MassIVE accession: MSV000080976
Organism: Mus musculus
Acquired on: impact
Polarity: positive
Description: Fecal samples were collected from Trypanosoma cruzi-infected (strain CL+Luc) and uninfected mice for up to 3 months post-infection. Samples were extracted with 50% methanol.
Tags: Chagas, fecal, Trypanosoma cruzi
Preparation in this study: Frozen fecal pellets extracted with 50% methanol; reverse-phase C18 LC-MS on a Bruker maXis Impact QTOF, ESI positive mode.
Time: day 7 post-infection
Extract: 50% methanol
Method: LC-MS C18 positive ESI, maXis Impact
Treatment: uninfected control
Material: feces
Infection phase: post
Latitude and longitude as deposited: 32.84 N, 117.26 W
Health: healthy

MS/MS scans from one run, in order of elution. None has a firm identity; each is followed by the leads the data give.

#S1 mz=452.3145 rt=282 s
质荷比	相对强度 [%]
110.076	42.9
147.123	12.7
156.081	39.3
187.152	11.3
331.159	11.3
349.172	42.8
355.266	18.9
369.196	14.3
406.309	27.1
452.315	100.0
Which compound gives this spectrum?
Tentative composition C24H42N3O5+. A better scan would help confirm this.

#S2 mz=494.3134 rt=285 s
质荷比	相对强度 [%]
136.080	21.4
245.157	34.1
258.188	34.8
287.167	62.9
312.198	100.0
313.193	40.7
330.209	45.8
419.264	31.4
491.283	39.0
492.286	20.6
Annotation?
Tentative composition C27H44NO7+. This spectrum alone may not be enough to confirm it.

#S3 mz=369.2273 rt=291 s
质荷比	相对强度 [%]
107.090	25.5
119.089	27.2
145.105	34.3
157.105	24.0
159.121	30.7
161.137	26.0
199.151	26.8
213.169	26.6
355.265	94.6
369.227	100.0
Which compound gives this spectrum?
The ion is C18H34NaO6+. Another ion of the same compound would help confirm this. Some main peaks are unassigned, so the spectrum may be mixed.

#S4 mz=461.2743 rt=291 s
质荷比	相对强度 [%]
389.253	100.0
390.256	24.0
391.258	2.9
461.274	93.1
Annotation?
Likely formula C21H42O9 ([M+Na]+, ion C21H42NaO9+). Confidence 0.78.
Structure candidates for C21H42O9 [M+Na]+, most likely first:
0.24 CC(O)COC(C)COC(C)COC(C)COC(C)COC(C)COCCC(=O)O
0.11 CC(O)COC(C)COC(C)COC(C)COC(C)COC(C)COC(C)C(=O)O (in silico)
0.65 other

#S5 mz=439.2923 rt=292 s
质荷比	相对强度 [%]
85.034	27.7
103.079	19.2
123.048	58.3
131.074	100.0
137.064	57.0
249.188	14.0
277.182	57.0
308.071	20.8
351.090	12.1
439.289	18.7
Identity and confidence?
Tentative composition C21H43O9+. Another ion of the same compound would help confirm this. Some main peaks are unassigned, so the spectrum may be mixed.

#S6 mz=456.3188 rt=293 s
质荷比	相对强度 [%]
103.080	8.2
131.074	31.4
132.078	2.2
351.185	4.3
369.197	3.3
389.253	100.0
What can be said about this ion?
Tentative composition C21H46NO9+. A better scan would help confirm this. Confidence 0.77.

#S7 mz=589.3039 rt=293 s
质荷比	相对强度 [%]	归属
299.142	11.7	C17H19N2O3+
348.209	19.4	C22H26N3O+
392.199	12.3	C23H26N3O3+ (loss of C10H15NO3)
406.214	16.1	C24H28N3O3+ (loss of C9H13NO3)
421.238	21.2
464.220	100.0	C26H30N3O5+ (loss of C7H11NO)
465.226	96.9	C26H31N3O5+•
466.233	65.6	C26H32N3O5+ (loss of C7H9NO)
467.238	14.7
589.304	32.8	C33H41N4O6+ (precursor)
What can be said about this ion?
Likely formula C33H40N4O6 ([M+H]+, ion C33H41N4O6+). Class: Tetrapyrroles and derivatives. Confidence 0.87.
Structure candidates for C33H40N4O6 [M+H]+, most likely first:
0.13 CC=C1C(=CC2=NC(=Cc3[nH]c(CC4NC(=O)C(CC)=C4C)c(C)c3CCC(=O)O)C(CCC(=O)O)=C2C)NC(=O)C1C (in silico)
0.87 other

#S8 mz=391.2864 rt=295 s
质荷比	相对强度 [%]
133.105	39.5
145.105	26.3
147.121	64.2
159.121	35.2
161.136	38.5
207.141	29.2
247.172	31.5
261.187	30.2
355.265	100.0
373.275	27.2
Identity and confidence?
The ion is C24H39O4+. A better scan would help confirm this. Some main peaks are unassigned, so the spectrum may be mixed.

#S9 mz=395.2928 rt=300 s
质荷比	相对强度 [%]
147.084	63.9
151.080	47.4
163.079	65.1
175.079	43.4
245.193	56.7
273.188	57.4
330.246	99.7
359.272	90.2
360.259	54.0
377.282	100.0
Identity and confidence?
Neutral losses: H2O to 377.282, 2 H2O to 359.272.

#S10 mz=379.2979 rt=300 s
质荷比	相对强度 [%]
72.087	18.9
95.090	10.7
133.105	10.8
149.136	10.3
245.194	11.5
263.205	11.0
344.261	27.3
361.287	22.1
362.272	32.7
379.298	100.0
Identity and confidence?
Tentative composition C22H39N2O3+.

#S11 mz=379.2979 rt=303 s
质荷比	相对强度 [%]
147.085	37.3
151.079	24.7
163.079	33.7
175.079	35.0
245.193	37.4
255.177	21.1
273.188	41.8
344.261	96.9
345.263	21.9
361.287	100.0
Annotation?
Tentative composition C22H39N2O3+. A better scan would help confirm this. Some main peaks are unassigned, so the spectrum may be mixed.

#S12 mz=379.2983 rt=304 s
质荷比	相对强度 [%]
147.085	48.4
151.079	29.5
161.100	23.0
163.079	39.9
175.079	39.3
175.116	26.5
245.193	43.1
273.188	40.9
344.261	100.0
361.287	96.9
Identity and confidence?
Tentative composition C22H39N2O3+. A better scan would help confirm this. Some main peaks are unassigned, so the spectrum may be mixed.

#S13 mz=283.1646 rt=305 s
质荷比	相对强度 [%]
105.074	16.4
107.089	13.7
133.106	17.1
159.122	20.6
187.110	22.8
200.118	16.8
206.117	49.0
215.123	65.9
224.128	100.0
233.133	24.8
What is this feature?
No annotation.

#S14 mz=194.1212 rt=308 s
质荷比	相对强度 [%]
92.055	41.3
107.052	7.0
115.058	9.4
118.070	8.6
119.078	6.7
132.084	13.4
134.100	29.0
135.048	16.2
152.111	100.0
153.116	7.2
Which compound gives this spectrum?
Neutral losses: C2H2O to 152.111, C3H9N to 135.048, C2H4O2 to 134.100.

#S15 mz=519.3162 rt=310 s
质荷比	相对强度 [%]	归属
197.112	1.5
197.132	2.4
200.147	1.6
215.121	3.9
227.158	1.9
328.205	3.7
447.294	55.0	C21H44NaO8+ (loss of C3H4O2)
448.298	14.4
449.302	2.1
519.315	100.0
Which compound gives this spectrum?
Likely formula C24H48O10 ([M+Na]+, ion C24H48NaO10+). Another ion of the same compound would help confirm this. Confidence 0.71.

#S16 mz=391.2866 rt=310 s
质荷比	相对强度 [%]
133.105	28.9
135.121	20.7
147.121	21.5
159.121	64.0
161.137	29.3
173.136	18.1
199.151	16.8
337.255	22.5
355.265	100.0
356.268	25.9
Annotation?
The ion is C24H39O4+. A better scan would help confirm this. Some main peaks are unassigned, so the spectrum may be mixed.

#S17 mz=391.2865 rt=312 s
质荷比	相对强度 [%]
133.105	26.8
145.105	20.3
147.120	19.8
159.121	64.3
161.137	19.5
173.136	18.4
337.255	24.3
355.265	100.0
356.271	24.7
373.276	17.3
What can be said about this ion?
The ion is C24H39O4+. A better scan would help confirm this. Some main peaks are unassigned, so the spectrum may be mixed.

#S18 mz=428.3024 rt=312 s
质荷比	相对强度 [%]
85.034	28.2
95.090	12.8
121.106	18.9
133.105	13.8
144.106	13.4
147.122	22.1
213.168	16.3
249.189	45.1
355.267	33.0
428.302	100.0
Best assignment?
Tentative composition C23H42NO6+. A better scan would help confirm this. Some main peaks are unassigned, so the spectrum may be mixed.

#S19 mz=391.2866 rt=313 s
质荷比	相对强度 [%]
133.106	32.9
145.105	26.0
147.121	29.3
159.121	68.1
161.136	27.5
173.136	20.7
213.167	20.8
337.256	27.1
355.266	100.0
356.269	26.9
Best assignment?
The ion is C24H39O4+. A better scan would help confirm this. Some main peaks are unassigned, so the spectrum may be mixed.

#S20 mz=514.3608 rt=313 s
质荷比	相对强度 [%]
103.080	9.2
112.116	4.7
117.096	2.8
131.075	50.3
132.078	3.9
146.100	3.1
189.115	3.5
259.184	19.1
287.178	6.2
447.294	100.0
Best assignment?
Tentative composition C24H52NO10+. A better scan would help confirm this.

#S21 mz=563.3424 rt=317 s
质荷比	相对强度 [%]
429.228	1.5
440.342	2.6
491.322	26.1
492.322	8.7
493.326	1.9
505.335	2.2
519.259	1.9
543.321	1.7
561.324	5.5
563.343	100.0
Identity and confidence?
Tentative composition C27H51N2O8S+. A better scan would help confirm this.

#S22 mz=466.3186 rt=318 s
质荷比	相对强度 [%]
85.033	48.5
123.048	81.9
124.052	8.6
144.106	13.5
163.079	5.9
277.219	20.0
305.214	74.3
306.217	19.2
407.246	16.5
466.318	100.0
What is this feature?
The ion is C26H44NO6+.

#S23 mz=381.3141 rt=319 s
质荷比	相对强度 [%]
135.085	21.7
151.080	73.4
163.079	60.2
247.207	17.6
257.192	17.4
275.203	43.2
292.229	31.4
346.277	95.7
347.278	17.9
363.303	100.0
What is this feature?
Tentative composition C22H41N2O3+. A better scan would help confirm this. Some main peaks are unassigned, so the spectrum may be mixed.

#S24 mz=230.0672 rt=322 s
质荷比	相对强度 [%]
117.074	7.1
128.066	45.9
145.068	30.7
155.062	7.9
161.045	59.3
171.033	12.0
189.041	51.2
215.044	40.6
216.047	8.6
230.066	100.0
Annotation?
Formula candidates: C10H16NOS2+ (score 0.64, explains 76%). The first would be C10H15NOS2 as [M+H]+. Under C10H16NOS2+: assigned ions: 189.041 C8H13OS2+, 161.045 C7H13S2+, 145.068 C7H13OS+, 117.074 C6H13S+.

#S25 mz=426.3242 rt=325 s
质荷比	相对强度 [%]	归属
85.034	17.0
147.121	12.9
159.121	10.3
161.136	11.7
247.172	12.6
261.187	10.1
355.265	100.0	C24H35O2+ (loss of H9NO3)
356.267	31.3
373.276	37.8	C24H37O3+ (loss of 2 H2O + NH3)
411.223	10.5
Identity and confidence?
[M+NH4]+ of C24H40O5; probably cholic acid, CC(CCC(=O)O)C1CCC2C3C(O)CC4CC(O)CCC4(C)C3CC(O)C12C or a near isomer. Class: Steroids and steroid derivatives. A better scan would help confirm this. Confidence 0.71.
Structure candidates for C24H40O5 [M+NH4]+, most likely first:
0.25 Muricholic acid, CC(CCC(=O)O)C1CCC2C3C(O)C(O)C4CC(O)CCC4(C)C3CCC12C
0.09 cholic acid, CC(CCC(=O)O)C1CCC2C3C(O)CC4CC(O)CCC4(C)C3CC(O)C12C
0.06 1,3,12-Trihydroxycholan-24-oic acid, CC(CCC(=O)O)C1CCC2C3CCC4CC(O)CC(O)C4(C)C3CC(O)C12C
0.06 CC(CCC(=O)O)C1CC2C3C(O)CC4CC(O)CCC4(C)C3CC(O)C2(C)C1
0.05 CC(CCC(=O)O)C1CC(O)C2C3CCC4CC(O)CCC4(C)C3C(O)CC12C
0.49 other

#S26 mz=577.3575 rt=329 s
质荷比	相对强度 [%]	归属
289.193	1.1
447.292	0.9
505.336	36.9	C24H50NaO9+ (loss of C3H4O2)
506.339	9.7
507.342	2.1
577.356	100.0	C27H54NaO11+ (precursor)
Annotation?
Likely formula C27H54O11 ([M+Na]+, ion C27H54NaO11+). Class: Organooxygen compounds. Another ion of the same compound would help confirm this. Confidence 0.87.

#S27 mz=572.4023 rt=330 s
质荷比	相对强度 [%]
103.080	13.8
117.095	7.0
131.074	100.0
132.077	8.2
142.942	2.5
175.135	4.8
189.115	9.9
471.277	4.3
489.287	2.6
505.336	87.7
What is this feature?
The ion is C27H58NO11+. A better scan would help confirm this.

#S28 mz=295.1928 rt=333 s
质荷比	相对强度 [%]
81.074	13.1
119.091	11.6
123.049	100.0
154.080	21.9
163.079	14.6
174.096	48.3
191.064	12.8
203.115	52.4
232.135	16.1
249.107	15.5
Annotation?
No annotation.

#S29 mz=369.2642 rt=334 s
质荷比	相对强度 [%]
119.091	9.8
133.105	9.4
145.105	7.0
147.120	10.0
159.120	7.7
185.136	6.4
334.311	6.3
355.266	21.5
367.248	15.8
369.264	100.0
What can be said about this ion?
Tentative composition C21H37O5+. Another ion of the same compound would help confirm this.

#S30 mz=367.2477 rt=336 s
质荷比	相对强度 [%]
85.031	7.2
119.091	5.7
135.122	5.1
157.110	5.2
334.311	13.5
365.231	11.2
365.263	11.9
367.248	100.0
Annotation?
Tentative composition C19H36NaO5+. Another ion of the same compound would help confirm this.

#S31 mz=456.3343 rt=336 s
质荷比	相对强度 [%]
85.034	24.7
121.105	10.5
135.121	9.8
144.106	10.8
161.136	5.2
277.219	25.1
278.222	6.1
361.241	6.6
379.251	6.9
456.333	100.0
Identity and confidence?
Tentative composition C25H46NO6+.

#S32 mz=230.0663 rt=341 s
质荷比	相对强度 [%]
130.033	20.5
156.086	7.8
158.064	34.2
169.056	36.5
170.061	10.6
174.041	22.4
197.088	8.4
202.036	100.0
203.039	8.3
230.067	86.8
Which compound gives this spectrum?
Tentative composition C13H12NOS+. A better scan would help confirm this.

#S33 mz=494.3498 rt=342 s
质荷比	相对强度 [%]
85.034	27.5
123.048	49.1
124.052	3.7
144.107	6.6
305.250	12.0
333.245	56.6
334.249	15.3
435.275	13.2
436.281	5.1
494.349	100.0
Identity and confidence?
Tentative composition C28H48NO6+. A better scan would help confirm this.

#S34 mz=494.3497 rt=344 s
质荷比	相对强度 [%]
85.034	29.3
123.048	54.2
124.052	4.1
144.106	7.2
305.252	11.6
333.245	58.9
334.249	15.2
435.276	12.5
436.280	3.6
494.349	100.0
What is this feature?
Tentative composition C28H48NO6+. A better scan would help confirm this.
